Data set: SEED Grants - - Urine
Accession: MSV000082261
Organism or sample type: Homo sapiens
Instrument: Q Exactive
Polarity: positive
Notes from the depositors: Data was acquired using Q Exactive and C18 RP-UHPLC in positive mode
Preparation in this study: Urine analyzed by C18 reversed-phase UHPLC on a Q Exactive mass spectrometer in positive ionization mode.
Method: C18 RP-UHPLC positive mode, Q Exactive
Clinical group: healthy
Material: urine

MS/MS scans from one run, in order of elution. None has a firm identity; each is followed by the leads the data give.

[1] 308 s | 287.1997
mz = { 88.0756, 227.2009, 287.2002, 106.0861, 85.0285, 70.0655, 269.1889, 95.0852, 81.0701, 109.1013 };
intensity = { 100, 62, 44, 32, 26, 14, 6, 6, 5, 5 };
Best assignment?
By mass alone: 95.0852 C7H11+, 85.0285 C4H5O2+, 70.0655 C4H8N+. Formula: undetermined. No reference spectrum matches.

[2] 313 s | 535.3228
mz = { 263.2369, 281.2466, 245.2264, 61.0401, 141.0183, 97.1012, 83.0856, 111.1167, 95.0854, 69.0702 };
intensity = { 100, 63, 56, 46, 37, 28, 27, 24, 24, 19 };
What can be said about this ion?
By mass alone: 141.0183 C6H5O4+, 111.1167 C8H15+, 97.1012 C7H13+, 95.0854 C7H11+, 83.0856 C6H11+, 69.0702 C5H9+. Ranked ion formulas (unconfirmed): C25H47N2O10+, score 0.23; C28H48NaO8+, score 0.14; C26H51N2O5S2+, score 0.14. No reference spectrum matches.

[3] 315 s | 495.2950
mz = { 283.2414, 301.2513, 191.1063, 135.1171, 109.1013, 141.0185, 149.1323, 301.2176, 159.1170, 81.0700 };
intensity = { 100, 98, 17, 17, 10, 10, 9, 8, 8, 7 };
ion = ["C21H31+", "C21H33O+", "C12H15O2+", "C10H15+", "C8H13+", "C6H5O4+", "C11H17+", "", "C12H15+", "C6H9+"]
Best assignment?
Ion C27H43O8+, likely [M+H]+ of C27H42O8; structure open.
Candidates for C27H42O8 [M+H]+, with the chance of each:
CC(=O)C1CCC2C3CCC4CC(OC5OC(C(=O)O)C(O)C(O)C5O)CCC4(C)C3CCC12C (in silico): 19%
not listed: 81%

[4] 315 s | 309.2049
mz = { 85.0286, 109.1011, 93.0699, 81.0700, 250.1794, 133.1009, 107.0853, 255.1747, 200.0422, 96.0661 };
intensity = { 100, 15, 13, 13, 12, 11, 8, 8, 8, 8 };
ion = ["C4H5O2+", "C8H13+", "C7H9+", "C6H9+", "", "C10H13+", "C8H11+", "C18H23O+", "", ""]
Annotation?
Best ion formula, uncertain: C18H29O4+.

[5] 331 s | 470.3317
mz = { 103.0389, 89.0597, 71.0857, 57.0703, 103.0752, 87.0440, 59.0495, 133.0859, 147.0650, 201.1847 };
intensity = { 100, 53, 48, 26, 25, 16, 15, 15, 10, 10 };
ion = ["C4H7O3+", "C4H9O2+", "C5H11+", "C4H9+", "C5H11O2+", "C4H7O2+", "C3H7O+", "C6H13O3+", "C6H11O4+", "C12H25O2+"]
What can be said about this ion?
[M+NH4]+ of C22H44O9; a weak lead is CCCCCCCCOCCOCCOCCOCCOCCOCCOCC(=O)O or something close to it.
Candidates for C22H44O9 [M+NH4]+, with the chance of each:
CCCCCCCCOCCOCCOCCOCCOCCOCCOCC(=O)O: 41%
not listed: 59%

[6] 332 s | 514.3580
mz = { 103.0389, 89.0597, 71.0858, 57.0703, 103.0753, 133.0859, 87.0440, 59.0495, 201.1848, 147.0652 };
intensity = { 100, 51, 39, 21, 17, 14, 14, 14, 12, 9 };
ion = ["C4H7O3+", "C4H9O2+", "C5H11+", "C4H9+", "C5H11O2+", "C6H13O3+", "C4H7O2+", "C3H7O+", "C12H25O2+", "C6H11O4+"]
Which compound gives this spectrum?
[M+NH4]+ of C24H48O10; best candidate, uncertain: CCCCCCCCOCCOCCOCCOCCOCCOCCOCCOCC(=O)O.
Candidates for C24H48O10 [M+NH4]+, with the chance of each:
CCCCCCCCOCCOCCOCCOCCOCCOCCOCCOCC(=O)O: 50%
not listed: 50%

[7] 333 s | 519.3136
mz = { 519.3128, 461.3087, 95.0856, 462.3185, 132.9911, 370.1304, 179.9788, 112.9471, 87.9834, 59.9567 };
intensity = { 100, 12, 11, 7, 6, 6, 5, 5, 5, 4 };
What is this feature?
The ion is C24H48NaO10+. This ion alone may not settle the call.

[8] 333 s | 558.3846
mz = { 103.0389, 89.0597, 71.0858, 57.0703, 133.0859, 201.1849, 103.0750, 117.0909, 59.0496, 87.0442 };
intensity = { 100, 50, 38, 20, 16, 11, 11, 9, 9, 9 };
ion = ["C4H7O3+", "C4H9O2+", "C5H11+", "C4H9+", "C6H13O3+", "C12H25O2+", "C5H11O2+", "C6H13O2+", "C3H7O+", "C4H7O2+"]
Annotation?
[M+NH4]+ of C26H52O11; best candidate, uncertain: CCCCCCCCOCCOCCOCCOCCOCCOCCOCCOCCOCC(=O)O.
Candidates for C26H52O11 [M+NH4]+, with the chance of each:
CCCCCCCCOCCOCCOCCOCCOCCOCCOCCOCCOCC(=O)O: 52%
not listed: 48%

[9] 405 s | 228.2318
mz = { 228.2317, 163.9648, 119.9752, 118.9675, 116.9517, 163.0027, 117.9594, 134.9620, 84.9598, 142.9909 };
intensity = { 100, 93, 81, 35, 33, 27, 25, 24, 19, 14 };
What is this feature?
Reads as inorganic or metal-containing ion.

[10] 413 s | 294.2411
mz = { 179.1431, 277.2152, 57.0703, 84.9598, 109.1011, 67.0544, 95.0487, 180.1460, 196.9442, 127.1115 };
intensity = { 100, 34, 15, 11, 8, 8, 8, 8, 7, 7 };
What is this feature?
Neutral losses: NH3 to 277.2152. Ranked ion formulas (unconfirmed): C18H32NO2+, score 0.72. If C18H32NO2+: main product ions: 277.2152 C18H29O2+, 179.1431 C12H19O+, 127.1115 C8H15O+, 109.1011 C8H13+, 95.0487 C6H7O+, 67.0544 C5H7+, 57.0703 C4H9+. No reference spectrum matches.

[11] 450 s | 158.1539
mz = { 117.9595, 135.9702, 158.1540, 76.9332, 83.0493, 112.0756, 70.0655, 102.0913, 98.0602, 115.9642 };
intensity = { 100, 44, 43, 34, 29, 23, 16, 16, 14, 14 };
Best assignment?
Best ion formula, uncertain: C9H20NO+. Some main peaks are unassigned, so the spectrum may be mixed.

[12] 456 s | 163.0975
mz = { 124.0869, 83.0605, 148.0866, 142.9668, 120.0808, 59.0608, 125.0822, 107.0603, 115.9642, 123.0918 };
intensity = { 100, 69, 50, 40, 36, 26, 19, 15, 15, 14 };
ion = ["C6H10N3+", "C4H7N2+", "", "", "", "C2H7N2+", "C5H9N4+", "C6H7N2+", "", "C7H11N2+"]
Which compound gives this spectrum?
Best ion formula, uncertain: C8H11N4+.

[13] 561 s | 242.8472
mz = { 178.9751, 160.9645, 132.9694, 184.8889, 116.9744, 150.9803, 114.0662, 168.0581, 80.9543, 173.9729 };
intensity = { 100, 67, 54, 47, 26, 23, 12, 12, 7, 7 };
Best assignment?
Reads as inorganic or metal-containing ion.

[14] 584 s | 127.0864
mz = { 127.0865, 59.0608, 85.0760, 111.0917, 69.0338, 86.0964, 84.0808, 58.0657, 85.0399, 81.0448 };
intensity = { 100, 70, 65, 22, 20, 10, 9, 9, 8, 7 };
ion = ["precursor", "C2H7N2+", "C4H9N2+", "", "C4H5O+", "", "C5H10N+", "C3H8N+", "C3H5N2O+", "C4H5N2+"]
What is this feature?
Ion C6H11N2O+, likely [M+H]+ of C6H10N2O; structure open.
Candidates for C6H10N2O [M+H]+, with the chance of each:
2,4-dimethyl-4,5-dihydro-1H-pyrimidin-6-one, CC1=NC(C)CC(=O)N1: 20%
2,5-dimethyl-4,5-dihydro-1H-pyrimidin-6-one, CC1=NCC(C)C(=O)N1: 7%
not listed: 73%

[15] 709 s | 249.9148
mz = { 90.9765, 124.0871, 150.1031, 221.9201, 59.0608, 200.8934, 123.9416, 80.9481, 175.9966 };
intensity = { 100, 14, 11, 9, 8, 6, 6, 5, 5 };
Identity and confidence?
Reads as inorganic or metal-containing ion.

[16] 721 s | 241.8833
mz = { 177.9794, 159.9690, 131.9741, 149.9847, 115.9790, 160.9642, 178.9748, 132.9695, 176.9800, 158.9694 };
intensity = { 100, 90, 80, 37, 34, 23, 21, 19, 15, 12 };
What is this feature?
Reads as inorganic or metal-containing ion.

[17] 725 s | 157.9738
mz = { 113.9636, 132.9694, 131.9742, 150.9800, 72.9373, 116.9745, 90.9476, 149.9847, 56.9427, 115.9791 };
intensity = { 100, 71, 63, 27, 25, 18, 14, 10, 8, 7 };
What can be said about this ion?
Reads as inorganic or metal-containing ion.

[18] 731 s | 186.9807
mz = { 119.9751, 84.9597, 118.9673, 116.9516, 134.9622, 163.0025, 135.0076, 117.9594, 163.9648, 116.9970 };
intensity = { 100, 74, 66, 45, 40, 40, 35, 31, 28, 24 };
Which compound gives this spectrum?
Reads as inorganic or metal-containing ion.
